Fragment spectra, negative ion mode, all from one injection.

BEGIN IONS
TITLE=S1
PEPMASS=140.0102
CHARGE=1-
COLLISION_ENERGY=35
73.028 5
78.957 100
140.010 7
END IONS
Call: [M-H]- of C2H8NO4P; best candidate, uncertain: Ethanolamine phosphate, NCCOP(=O)(O)O. Much of the strong signal is not assigned to this ion. RT = 9.3 min

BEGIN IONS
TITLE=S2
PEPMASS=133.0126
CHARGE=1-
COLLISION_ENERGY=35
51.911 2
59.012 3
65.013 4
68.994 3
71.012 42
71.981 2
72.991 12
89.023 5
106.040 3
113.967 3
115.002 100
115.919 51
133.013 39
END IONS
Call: Precursor loses H2O to 115.002, C2H4O2 to 72.991. RT = 9.4 min

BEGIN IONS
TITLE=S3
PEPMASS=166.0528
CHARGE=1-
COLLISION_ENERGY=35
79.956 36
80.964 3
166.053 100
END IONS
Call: Tentative composition C7H9N3P-. May be an in-source fragment. RT = 9.5 min

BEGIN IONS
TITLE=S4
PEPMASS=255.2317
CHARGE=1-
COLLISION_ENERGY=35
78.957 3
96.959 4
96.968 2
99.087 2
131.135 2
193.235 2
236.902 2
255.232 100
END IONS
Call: Tentative composition C16H31O2-. RT = 9.7 min

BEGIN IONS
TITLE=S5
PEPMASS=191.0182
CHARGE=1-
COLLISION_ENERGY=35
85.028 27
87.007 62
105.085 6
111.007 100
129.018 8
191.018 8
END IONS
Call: Composition C6H7O7-; not identified further. This scan alone may not settle the call. Much of the strong signal is not assigned to this ion. RT = 9.8 min

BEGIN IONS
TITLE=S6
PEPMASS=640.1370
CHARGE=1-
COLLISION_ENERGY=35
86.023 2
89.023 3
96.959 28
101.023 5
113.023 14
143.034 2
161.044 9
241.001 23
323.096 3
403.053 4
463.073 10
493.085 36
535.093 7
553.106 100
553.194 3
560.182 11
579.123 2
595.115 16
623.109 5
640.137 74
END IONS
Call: Tentative composition C20H34NO20S-. Confidence 0.59. RT = 9.9 min.
Peaks:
- 640.137: precursor
- 595.115: C19H31O19S- (loss of CH3NO)
- 560.182: C20H34NO17- (loss of SO3)
- 535.093: C20H23O17-
- 463.073: C17H19O15-
- 161.044: C10H9S-

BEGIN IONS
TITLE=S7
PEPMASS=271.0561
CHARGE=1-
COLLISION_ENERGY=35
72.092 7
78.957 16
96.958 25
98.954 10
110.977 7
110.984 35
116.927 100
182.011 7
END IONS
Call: Reads as inorganic or metal-containing ion. Confidence 0.80. RT = 9.9 min

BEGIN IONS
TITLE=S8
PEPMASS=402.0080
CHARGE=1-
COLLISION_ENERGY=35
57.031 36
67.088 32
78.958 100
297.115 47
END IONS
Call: Composition C9H14N3O11P2-; not identified further. This scan alone may not settle the call. Much of the strong signal is not assigned to this ion. RT = 10.0 min

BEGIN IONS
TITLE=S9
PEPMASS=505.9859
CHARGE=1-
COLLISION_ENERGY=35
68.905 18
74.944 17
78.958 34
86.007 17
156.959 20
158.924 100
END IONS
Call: Composition C10H15N5O13P3-; not identified further. Much of the strong signal is not assigned to this ion. RT = 10.1 min

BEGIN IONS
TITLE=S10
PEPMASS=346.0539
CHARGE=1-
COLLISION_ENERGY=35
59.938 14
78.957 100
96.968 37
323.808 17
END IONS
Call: Tentative composition C10H13N5O7P-. Much of the strong signal is not assigned to this ion. RT = 10.1 min

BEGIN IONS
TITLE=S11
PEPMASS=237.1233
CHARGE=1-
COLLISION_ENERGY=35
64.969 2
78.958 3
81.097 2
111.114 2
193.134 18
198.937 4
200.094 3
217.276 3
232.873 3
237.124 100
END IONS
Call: Tentative composition C12H17N2O3-. RT = 10.2 min

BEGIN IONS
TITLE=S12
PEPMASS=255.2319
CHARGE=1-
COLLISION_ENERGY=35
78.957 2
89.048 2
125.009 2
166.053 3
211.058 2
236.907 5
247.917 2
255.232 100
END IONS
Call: Tentative composition C16H31O2-. RT = 10.2 min

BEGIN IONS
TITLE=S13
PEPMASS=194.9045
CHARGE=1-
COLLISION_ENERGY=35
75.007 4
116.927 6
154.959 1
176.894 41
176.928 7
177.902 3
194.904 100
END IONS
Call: Reads as inorganic or metal-containing ion. Confidence 0.80. RT = 10.2 min

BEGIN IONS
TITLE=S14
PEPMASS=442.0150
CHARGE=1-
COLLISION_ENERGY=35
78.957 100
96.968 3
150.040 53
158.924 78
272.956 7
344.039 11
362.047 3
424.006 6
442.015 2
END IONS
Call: Likely Guanosine diphosphate, Nc1nc(=O)c2ncn(C3OC(COP(=O)(O)OP(=O)(O)O)C(O)C3O)c2[nH]1 (C10H15N5O11P2, [M-H]-). Much of the strong signal is not assigned to this ion. RT = 10.3 min

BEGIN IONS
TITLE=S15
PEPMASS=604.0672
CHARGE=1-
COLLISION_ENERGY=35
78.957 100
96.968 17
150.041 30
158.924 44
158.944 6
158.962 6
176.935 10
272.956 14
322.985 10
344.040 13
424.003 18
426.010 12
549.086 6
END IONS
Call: Composition C16H24N5O16P2-; not identified further. This scan alone may not settle the call. Much of the strong signal is not assigned to this ion. RT = 10.3 min

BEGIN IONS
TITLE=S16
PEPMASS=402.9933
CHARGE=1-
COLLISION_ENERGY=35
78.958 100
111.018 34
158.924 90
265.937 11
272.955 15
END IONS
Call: Likely Uridine 5'-diphosphate, O=c1ccn(C2OC(COP(=O)(O)OP(=O)(O)O)C(O)C2O)c(=O)[nH]1 (C9H14N2O12P2, [M-H]-). RT = 10.4 min

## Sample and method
Sample origin: Mus musculus
MS platform: Thermo Q Exactive Orbitrap
Study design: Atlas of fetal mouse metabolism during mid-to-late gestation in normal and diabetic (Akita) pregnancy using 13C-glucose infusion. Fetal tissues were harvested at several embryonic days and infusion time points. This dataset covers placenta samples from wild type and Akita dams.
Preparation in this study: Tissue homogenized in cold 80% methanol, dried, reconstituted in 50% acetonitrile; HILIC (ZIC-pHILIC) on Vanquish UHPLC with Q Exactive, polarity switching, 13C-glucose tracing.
Run details: genotype: Akita (diabetic dam); material: placenta; method: HILIC, polarity switching, 13C-glucose tracing; chromatography: HILIC; SeQuant ZIC-HILIC (150 x 2.1mm,5um)
Dataset: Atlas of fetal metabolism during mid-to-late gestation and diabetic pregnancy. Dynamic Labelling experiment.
